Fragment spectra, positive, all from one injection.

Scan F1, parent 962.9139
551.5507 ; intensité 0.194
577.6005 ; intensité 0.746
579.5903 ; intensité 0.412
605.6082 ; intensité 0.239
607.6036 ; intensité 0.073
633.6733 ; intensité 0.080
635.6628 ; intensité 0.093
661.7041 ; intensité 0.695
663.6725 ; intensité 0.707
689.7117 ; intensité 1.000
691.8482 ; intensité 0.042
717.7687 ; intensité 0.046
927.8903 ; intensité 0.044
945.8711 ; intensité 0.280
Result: Ion formula C61H120NO6+; adduct and structure open. This scan alone may not settle the call. Observed at 30.0 min.

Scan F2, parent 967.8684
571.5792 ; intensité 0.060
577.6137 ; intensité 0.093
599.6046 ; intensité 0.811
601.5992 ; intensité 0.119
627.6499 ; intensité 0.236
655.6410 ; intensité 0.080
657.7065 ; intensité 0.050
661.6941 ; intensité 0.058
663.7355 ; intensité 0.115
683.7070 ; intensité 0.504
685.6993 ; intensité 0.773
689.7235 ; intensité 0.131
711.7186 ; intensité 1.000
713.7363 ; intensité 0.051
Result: Ion formula C61H116NaO6+; adduct and structure open. This ion alone may not settle the call. Observed at 30.0 min.

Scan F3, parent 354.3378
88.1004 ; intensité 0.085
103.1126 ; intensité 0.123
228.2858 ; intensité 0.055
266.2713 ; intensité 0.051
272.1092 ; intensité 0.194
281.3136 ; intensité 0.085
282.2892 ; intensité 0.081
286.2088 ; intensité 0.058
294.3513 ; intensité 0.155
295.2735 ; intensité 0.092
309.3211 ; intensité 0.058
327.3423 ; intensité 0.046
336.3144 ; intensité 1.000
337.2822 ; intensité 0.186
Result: Ion formula probably C22H44NO2+. Much of the strong signal is not assigned to this ion. Observed at 30.1 min.

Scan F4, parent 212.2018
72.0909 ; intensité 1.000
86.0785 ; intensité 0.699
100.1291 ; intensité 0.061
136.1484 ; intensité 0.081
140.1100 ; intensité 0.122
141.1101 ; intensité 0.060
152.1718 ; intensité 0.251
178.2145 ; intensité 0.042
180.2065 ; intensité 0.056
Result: Ion formula probably C13H26NO+. Much of the strong signal is not assigned to this ion. Observed at 30.1 min.

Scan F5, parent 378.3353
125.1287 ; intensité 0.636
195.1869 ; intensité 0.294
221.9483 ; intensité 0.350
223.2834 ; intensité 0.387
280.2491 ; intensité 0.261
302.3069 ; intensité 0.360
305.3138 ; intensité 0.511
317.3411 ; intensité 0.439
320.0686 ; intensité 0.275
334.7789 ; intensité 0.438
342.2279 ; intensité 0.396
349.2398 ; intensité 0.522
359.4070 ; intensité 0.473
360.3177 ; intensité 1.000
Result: Ion formula C22H45NNaO2+; adduct and structure open. This ion alone may not settle the call. Much of the strong signal is not assigned to this ion. Observed at 30.2 min.

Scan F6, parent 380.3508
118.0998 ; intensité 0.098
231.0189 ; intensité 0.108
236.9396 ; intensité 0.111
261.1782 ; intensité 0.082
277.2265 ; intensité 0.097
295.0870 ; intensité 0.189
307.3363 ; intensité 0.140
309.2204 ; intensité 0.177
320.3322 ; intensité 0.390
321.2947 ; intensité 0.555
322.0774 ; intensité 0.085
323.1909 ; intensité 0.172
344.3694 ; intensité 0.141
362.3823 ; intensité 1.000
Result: Ion formula C22H47NNaO2+; adduct and structure open. This ion alone may not settle the call. Much of the strong signal is not assigned to this ion. Observed at 30.3 min.

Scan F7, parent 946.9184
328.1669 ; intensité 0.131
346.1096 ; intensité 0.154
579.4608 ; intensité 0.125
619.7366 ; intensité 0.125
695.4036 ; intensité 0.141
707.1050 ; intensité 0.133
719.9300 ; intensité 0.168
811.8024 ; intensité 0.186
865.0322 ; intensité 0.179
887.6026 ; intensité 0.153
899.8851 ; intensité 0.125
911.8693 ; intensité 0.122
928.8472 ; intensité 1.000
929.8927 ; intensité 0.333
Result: Ion formula probably C61H120NO5+. Observed at 30.3 min.

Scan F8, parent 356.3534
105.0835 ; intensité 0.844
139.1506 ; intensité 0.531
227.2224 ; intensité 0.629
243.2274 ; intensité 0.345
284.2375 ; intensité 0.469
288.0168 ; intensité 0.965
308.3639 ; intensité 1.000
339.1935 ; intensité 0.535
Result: Ion formula C22H46NO2+; adduct and structure open. Much of the strong signal is not assigned to this ion. Observed at 30.3 min.

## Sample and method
Organism or sample type: Homo sapiens
Acquired on: LTQ Orbitrap Velos
Time: 48 h
Treatment: GFP plasmid
Material: cells
Strain: HEK293T
Dataset: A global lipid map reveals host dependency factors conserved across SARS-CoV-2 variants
